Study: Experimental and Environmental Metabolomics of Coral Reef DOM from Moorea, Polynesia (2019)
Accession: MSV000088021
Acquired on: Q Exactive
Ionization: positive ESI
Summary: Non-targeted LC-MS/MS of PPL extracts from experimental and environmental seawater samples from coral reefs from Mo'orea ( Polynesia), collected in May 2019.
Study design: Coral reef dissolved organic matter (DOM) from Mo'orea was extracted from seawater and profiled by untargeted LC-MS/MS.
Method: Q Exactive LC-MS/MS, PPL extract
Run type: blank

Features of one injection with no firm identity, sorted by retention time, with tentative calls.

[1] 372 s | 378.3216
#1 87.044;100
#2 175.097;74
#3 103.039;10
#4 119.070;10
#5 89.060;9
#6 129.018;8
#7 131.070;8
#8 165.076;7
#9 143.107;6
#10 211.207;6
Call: C20H44NO5+; most likely C20H40O5 as [M+NH4]+. No structure assigned. This scan alone may not settle the call. Estimated probability 0.81.
Fragment ions: m/z 87.044 C4H7O2+ | m/z 103.039 C4H7O3+ | m/z 119.070 C5H11O3+ | m/z 131.070 C6H11O3+ | m/z 143.107 C8H15O2+ | m/z 165.076 C6H13O5+ | m/z 175.097 C8H15O4+

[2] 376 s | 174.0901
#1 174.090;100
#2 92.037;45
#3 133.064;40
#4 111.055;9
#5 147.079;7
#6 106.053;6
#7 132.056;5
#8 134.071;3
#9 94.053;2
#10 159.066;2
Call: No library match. No formula scored well. Mass differences fit HCN to 147.079.

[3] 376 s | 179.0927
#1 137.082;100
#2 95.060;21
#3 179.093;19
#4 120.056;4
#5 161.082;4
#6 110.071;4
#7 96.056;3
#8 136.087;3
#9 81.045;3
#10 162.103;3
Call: C8H11N4O+; most likely C8H10N4O as [M+H]+. No structure assigned. Estimated probability 0.89.
Fragment ions: m/z 95.060 C5H7N2+ (loss of C3H4N2O) | m/z 120.056 C6H6N3+ (loss of C2H5NO) | m/z 137.082 C6H9N4+ (loss of C2H2O) | m/z 179.093 C8H11N4O+ (precursor)

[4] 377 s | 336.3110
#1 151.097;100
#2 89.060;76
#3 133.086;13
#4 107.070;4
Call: [M+NH4]+ of C18H38O4; probably Triethylene Glycol Monododecyl Ether, CCCCCCCCCCCCOCCOCCOCCO or a near isomer. Class: Organooxygen compounds. Estimated probability 0.78.
Fragment ions: m/z 151.097 C6H15O4+ (loss of C12H27N)
Candidates for C18H38O4 [M+NH4]+, with the chance of each: Triethylene Glycol Monododecyl Ether, CCCCCCCCCCCCOCCOCCOCCO, p=78% | 2-[2-(2-dodecan-2-yloxyethoxy)ethoxy]ethanol, CCCCCCCCCCC(C)OCCOCCOCCO, p=5% | 2-[2-(2-dodecan-3-yloxyethoxy)ethoxy]ethanol, CCCCCCCCCC(CC)OCCOCCOCCO, p=4% | something else, p=13%

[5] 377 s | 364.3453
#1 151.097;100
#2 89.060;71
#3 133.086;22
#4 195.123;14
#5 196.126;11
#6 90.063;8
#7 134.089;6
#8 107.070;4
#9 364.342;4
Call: Tentatively 2-[2-(2-tetradecoxyethoxy)ethoxy]ethanol, CCCCCCCCCCCCCCOCCOCCOCCO or a related isomer (C20H42O4, [M+NH4]+). Class: Organooxygen compounds. Estimated probability 0.50.
Fragment ions: m/z 107.070 C4H11O3+ | m/z 151.097 C6H15O4+ | m/z 364.342 C20H46NO4+ (precursor)
Candidates for C20H42O4 [M+NH4]+, with the chance of each: 2-[2-(2-tetradecoxyethoxy)ethoxy]ethanol, CCCCCCCCCCCCCCOCCOCCOCCO, p=50% | 2-[2-(2-tetradecan-2-yloxyethoxy)ethoxy]ethanol, CCCCCCCCCCCCC(C)OCCOCCOCCO, p=5% | something else, p=45%

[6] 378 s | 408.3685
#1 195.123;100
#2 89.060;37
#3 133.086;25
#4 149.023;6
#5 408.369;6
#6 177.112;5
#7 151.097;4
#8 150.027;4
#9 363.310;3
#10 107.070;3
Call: C22H50NO5+; most likely C22H46O5 as [M+NH4]+. No structure assigned. Class: Organooxygen compounds. Estimated probability 0.84.
Fragment ions: m/z 151.097 C6H15O4+ | m/z 195.123 C8H19O5+ | m/z 408.369 C22H50NO5+ (precursor)
Candidates for C22H46O5 [M+NH4]+, with the chance of each: 2-[2-[2-(2-tetradecoxyethoxy)ethoxy]ethoxy]ethanol, CCCCCCCCCCCCCCOCCOCCOCCOCCO, p=30% | CCCCCCCCCCCCC(C)OCCOCCOCCOCCO (in silico), p=3% | something else, p=67%

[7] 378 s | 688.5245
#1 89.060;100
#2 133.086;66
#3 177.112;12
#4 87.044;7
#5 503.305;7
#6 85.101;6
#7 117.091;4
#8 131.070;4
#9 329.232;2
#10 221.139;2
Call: C34H74NO12+; most likely C34H70O12 as [M+NH4]+. No structure assigned. Class: Organooxygen compounds. Estimated probability 0.88.
Fragment ions: m/z 85.101 C6H13+ | m/z 87.044 C4H7O2+ | m/z 89.060 C4H9O2+ | m/z 117.091 C6H13O2+ | m/z 177.112 C8H17O4+ | m/z 503.305 C22H47O12+ (loss of C12H27N)
Candidates for C34H70O12 [M+NH4]+, with the chance of each: CCCCCCCCCCCCOCCOCCOCCOCCOCCOCCOCCOCCOCCOCCOCCO, p=36% | CCCCCCCCCCC(C)OCCOCCOCCOCCOCCOCCOCCOCCOCCOCCOCCO (in silico), p=4% | something else, p=60%

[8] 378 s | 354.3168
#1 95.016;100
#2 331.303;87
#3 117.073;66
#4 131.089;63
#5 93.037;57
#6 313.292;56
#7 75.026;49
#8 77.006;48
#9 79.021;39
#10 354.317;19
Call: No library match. No formula scored well.

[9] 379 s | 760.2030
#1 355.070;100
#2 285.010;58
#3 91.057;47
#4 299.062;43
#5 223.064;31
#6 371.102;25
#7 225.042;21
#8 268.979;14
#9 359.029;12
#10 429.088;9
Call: Likely siloxane background ion. Estimated probability 0.95.

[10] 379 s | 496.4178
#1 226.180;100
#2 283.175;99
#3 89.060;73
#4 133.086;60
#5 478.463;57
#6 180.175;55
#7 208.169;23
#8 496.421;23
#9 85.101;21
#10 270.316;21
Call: Ion formula probably C26H58NO7+. This scan alone may not settle the call. Estimated probability 0.80.
Fragment ions: m/z 85.101 C6H13+ | m/z 180.175 C12H22N+ | m/z 208.169 C13H22NO+ | m/z 226.180 C13H24NO2+ | m/z 270.316 C18H40N+ | m/z 283.175 C12H27O7+ | m/z 496.421 C26H58NO7+ (precursor)

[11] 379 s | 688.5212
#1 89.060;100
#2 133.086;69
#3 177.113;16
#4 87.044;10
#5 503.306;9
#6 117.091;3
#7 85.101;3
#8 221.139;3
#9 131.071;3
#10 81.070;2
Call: C34H74NO12+; most likely C34H70O12 as [M+NH4]+. No structure assigned. Class: Organooxygen compounds. Estimated probability 0.88.
Fragment ions: m/z 87.044 C4H7O2+ | m/z 89.060 C4H9O2+ | m/z 177.113 C8H17O4+ | m/z 503.306 C22H47O12+ (loss of C12H27N)
Candidates for C34H70O12 [M+NH4]+, with the chance of each: CCCCCCCCCCCCOCCOCCOCCOCCOCCOCCOCCOCCOCCOCCOCCO, p=36% | CCCCCCCCCCC(C)OCCOCCOCCOCCOCCOCCOCCOCCOCCOCCOCCO (in silico), p=4% | something else, p=60%

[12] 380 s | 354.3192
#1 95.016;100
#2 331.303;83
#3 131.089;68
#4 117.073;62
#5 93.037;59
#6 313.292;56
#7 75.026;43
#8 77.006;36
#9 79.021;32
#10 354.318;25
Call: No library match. No formula scored well.

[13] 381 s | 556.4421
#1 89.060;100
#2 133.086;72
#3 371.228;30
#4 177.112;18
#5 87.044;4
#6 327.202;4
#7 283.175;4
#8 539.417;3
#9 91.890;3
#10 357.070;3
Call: [M+NH4]+ of C28H58O9; probably Octaethylene glycol monododecyl ether, CCCCCCCCCCCCOCCOCCOCCOCCOCCOCCOCCOCCO or a near isomer. Class: Organooxygen compounds. Estimated probability 0.74.
Fragment ions: m/z 87.044 C4H7O2+ | m/z 89.060 C4H9O2+ | m/z 177.112 C8H17O4+ | m/z 371.228 C16H35O9+ (loss of C12H27N)
Candidates for C28H58O9 [M+NH4]+, with the chance of each: Octaethylene glycol monododecyl ether, CCCCCCCCCCCCOCCOCCOCCOCCOCCOCCOCCOCCO, p=74% | something else, p=26%

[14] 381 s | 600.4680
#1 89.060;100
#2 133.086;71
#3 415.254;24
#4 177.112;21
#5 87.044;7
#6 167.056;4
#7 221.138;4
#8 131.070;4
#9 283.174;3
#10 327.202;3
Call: [M+NH4]+ of C30H62O10; probably Polidocanol, CCCCCCCCCCCCOCCOCCOCCOCCOCCOCCOCCOCCOCCO or a near isomer. Class: Organooxygen compounds. Estimated probability 0.86.
Fragment ions: m/z 87.044 C4H7O2+ | m/z 89.060 C4H9O2+ | m/z 167.056 C5H11O6+ | m/z 177.112 C8H17O4+ | m/z 415.254 C18H39O10+ (loss of C12H27N)
Candidates for C30H62O10 [M+NH4]+, with the chance of each: Polidocanol, CCCCCCCCCCCCOCCOCCOCCOCCOCCOCCOCCOCCOCCO, p=86% | something else, p=14%

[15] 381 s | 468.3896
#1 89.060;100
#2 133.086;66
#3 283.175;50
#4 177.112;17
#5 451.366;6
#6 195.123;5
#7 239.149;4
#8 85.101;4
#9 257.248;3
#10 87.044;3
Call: C24H54NO7+; most likely C24H50O7 as [M+NH4]+. No structure assigned. Class: Organooxygen compounds. Estimated probability 0.84.
Fragment ions: m/z 195.123 C8H19O5+ | m/z 239.149 C10H23O6+ | m/z 283.175 C12H27O7+ (loss of C12H27N) | m/z 451.366 C24H51O7+ (loss of NH3)
Candidates for C24H50O7 [M+NH4]+, with the chance of each: Hexaethylene glycol monododecyl ether, CCCCCCCCCCCCOCCOCCOCCOCCOCCOCCO, p=38% | CCCCCCCCCCC(C)OCCOCCOCCOCCOCCOCCO (in silico), p=5% | something else, p=57%
